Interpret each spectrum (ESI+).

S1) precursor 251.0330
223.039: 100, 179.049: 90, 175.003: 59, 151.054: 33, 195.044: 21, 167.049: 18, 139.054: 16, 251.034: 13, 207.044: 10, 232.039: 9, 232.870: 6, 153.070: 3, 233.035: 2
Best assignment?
Ion C15H7O4+, likely [M+H]+ of C15H6O4; structure open. Elutes at 2235 s.
Peak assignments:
151.054 = C12H7+
167.049 = C12H7O+
179.049 = C13H7O+
195.044 = C13H7O2+
251.034 = C15H7O4+ (precursor)

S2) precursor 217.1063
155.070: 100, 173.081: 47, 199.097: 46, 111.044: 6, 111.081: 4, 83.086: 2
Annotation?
Best ion formula, uncertain: C10H17O5+. This spectrum alone may not be enough to confirm it. Elutes at 2238 s.
Candidates, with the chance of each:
bis(2-hydroxyethyl) hexanedioate, O=C(CCCCC(=O)OCCO)OCCO as [M+H-H2O]+: 0.10
Lactone G (AA-DEG), O=C1CCCCC(=O)OCCOCCO1 as [M+H]+: 0.10
6-[2-(2-hydroxyethoxy)ethoxy]-6-oxohexanoic acid, O=C(O)CCCCC(=O)OCCOCCO as [M+H-H2O]+: 0.07
none of these: 0.73
Peak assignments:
111.044 = C6H7O2+
155.070 = C8H11O3+
173.081 = C8H13O4+
199.097 = C10H15O4+

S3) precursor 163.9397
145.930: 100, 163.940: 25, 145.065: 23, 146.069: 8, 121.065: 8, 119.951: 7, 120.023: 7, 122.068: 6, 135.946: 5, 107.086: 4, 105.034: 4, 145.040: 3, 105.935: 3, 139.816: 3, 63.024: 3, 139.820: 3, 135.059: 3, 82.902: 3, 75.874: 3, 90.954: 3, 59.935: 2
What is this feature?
Likely iron adduct ion: FeC2H4O5+. Elutes at 2240 s.

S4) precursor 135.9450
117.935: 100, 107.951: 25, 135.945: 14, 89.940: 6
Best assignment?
Likely inorganic or metal-containing ion. Elutes at 2257 s.

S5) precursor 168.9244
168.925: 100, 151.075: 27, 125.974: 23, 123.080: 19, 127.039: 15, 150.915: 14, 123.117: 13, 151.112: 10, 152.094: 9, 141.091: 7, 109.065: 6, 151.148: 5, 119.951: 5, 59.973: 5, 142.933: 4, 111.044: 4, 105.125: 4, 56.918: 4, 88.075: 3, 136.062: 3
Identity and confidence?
Neutral losses: H2O to 150.915. Elutes at 2273 s.

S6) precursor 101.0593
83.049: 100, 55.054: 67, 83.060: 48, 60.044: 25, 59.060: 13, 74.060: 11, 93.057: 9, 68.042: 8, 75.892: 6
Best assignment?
Neutral losses: H2O to 83.049, CH2O2 to 55.054. Elutes at 2275 s.

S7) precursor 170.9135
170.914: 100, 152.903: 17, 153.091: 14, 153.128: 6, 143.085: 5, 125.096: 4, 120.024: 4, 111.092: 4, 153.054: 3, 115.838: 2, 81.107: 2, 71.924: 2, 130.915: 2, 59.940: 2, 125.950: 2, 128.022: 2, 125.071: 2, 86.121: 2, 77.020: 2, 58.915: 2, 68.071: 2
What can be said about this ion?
Neutral losses: H2O to 152.903. Elutes at 2289 s.

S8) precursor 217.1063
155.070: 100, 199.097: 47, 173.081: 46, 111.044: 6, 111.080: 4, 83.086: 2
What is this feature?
Best ion formula, uncertain: C10H17O5+. This spectrum alone may not be enough to confirm it. Elutes at 2302 s.
Candidates, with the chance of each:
bis(2-hydroxyethyl) hexanedioate, O=C(CCCCC(=O)OCCO)OCCO as [M+H-H2O]+: 0.10
Lactone G (AA-DEG), O=C1CCCCC(=O)OCCOCCO1 as [M+H]+: 0.10
6-[2-(2-hydroxyethoxy)ethoxy]-6-oxohexanoic acid, O=C(O)CCCCC(=O)OCCOCCO as [M+H-H2O]+: 0.07
none of these: 0.73
Peak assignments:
111.044 = C6H7O2+
111.080 = C7H11O+
155.070 = C8H11O3+
173.081 = C8H13O4+
199.097 = C10H15O4+

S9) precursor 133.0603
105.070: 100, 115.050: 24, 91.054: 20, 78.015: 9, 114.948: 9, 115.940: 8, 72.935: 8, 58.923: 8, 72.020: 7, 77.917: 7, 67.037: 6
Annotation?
Best ion formula, uncertain: C4H9N2O3+. Some main peaks are unassigned, so the spectrum may be mixed. Elutes at 2323 s.

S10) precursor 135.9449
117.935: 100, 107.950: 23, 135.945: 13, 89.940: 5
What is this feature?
Likely inorganic or metal-containing ion. Elutes at 2326 s.

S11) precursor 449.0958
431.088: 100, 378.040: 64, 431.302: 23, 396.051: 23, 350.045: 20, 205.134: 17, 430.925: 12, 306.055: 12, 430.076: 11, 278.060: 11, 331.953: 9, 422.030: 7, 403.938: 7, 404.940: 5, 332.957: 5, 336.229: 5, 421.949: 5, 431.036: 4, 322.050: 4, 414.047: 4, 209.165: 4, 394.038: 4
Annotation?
Neutral losses: H2O to 431.088. Ranked ion formulas (unconfirmed): C23H17N2O8+ 0.34. Elutes at 2327 s.

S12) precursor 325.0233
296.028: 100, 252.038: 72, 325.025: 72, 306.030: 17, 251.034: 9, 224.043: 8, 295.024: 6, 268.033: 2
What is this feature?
Likely metal adduct ion. Elutes at 2328 s.

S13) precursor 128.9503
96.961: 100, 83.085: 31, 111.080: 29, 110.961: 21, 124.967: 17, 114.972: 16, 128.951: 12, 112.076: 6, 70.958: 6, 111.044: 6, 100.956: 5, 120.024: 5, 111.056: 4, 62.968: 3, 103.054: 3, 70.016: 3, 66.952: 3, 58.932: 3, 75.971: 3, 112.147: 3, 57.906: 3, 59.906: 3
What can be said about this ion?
Likely inorganic or metal-containing ion. Elutes at 2334 s.

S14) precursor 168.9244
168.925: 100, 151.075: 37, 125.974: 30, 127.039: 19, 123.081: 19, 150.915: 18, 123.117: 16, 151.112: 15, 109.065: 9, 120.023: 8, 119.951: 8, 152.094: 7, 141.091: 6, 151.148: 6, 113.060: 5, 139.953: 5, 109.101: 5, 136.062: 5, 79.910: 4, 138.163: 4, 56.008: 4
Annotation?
Neutral losses: H2O to 150.915. Elutes at 2337 s.

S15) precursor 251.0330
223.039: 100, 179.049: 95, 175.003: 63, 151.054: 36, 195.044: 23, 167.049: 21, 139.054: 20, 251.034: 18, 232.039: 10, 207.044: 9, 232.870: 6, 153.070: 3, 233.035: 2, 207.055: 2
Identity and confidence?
Ion C15H7O4+, likely [M+H]+ of C15H6O4; structure open. Elutes at 2338 s.
Peak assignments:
151.054 = C12H7+
167.049 = C12H7O+
179.049 = C13H7O+
195.044 = C13H7O2+
251.034 = C15H7O4+ (precursor)

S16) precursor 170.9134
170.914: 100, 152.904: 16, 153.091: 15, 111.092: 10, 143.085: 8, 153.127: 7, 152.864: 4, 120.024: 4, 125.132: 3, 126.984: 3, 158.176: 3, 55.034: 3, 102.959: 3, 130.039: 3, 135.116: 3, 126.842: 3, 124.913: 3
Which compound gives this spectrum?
Neutral losses: H2O to 152.904. Elutes at 2357 s.

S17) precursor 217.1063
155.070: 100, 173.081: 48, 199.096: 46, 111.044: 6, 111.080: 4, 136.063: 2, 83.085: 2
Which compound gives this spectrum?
Best ion formula, uncertain: C10H17O5+. This spectrum alone may not be enough to confirm it. Elutes at 2365 s.
Candidates, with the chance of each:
bis(2-hydroxyethyl) hexanedioate, O=C(CCCCC(=O)OCCO)OCCO as [M+H-H2O]+: 0.10
Lactone G (AA-DEG), O=C1CCCCC(=O)OCCOCCO1 as [M+H]+: 0.10
6-[2-(2-hydroxyethoxy)ethoxy]-6-oxohexanoic acid, O=C(O)CCCCC(=O)OCCOCCO as [M+H-H2O]+: 0.07
none of these: 0.73
Peak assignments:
111.044 = C6H7O2+
111.080 = C7H11O+
155.070 = C8H11O3+
173.081 = C8H13O4+
199.096 = C10H15O4+

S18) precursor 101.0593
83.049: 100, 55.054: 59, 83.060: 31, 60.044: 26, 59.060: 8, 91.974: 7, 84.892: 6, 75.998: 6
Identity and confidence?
Best ion formula, uncertain: C5H9O2+. This spectrum alone may not be enough to confirm it. Elutes at 2371 s.
Peak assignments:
55.054 = C4H7+
83.049 = C5H7O+

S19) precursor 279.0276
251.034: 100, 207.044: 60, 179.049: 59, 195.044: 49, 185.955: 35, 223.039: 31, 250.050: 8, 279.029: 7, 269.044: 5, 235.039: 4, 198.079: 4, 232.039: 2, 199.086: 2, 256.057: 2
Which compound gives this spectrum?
Ion C16H7O5+, likely [M+H]+ of C16H6O5; structure open. Elutes at 2377 s.
Candidates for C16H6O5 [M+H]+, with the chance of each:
naphtho[3,2-e][2]benzofuran-1,3,6,11-tetrone, O=c1oc(=O)c2c1ccc1c(=O)c3ccccc3c(=O)c12: 0.05
naphtho[2,3-f][2]benzofuran-1,3,5,10-tetrone, O=c1oc(=O)c2cc3c(=O)c4ccccc4c(=O)c3cc12: 0.05
none of these: 0.90
Peak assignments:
179.049 = C13H7O+
195.044 = C13H7O2+
279.029 = C16H7O5+ (precursor)

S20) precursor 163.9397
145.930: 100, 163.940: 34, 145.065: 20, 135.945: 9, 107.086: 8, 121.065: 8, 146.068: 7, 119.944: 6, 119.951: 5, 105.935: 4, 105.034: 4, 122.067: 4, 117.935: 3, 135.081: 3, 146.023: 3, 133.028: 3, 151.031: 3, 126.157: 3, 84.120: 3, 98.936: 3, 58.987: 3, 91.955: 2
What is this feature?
Likely iron adduct ion: FeC2H4O5+. Elutes at 2380 s.

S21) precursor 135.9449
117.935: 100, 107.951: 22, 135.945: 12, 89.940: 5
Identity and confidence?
Likely inorganic or metal-containing ion. Elutes at 2389 s.

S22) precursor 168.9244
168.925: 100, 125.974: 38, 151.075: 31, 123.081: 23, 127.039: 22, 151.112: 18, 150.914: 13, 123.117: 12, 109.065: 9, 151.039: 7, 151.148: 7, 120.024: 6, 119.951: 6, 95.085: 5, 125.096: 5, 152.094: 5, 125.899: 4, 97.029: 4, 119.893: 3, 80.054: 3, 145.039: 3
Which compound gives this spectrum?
Neutral losses: H2O to 150.914. Elutes at 2400 s.

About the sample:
Source given for the study: environmental samples
Acquired on: LTQ Orbitrap Velos Pro
Preparation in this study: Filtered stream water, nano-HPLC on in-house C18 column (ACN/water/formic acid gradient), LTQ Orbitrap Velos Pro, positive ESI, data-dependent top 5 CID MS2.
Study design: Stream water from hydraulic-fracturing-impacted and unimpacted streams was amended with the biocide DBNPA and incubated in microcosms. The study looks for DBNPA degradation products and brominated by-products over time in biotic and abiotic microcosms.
This injection: microcosm type: biotic; treatment: DBNPA biocide; material: stream water; setting: Laurel stream; time: day 21; health: hydraulic fracturing impacted
Title: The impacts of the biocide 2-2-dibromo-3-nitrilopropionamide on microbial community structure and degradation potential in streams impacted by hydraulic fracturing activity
